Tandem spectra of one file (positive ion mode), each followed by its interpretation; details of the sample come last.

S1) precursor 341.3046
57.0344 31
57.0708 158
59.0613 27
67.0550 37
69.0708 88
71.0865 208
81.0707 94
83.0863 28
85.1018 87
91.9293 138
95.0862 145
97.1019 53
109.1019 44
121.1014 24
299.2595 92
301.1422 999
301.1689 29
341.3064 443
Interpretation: Composition C21H41O3+; not identified further. Much of the strong signal is not assigned to this ion. It comes off at 4.7 min.

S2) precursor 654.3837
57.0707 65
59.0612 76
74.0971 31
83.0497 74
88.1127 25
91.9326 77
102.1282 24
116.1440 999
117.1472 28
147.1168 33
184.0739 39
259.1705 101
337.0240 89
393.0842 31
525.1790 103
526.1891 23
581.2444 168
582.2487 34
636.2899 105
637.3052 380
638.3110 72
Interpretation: Small ions: 116.1440 C7H18N+, 59.0612 C2H7N2+, 57.0707 C4H9+. No formula scored well. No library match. It comes off at 4.7 min.

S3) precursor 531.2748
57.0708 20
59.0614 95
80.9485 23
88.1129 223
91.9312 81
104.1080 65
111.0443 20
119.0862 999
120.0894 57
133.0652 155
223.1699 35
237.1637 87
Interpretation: Small ions: 119.0862 C9H11+, 104.1080 C5H14NO+, 88.1129 C5H14N+, 59.0614 C2H7N2+. No formula scored well. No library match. It comes off at 4.7 min.

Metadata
Sample origin: Homo sapiens
Instrument: Q-Exactive
Preparation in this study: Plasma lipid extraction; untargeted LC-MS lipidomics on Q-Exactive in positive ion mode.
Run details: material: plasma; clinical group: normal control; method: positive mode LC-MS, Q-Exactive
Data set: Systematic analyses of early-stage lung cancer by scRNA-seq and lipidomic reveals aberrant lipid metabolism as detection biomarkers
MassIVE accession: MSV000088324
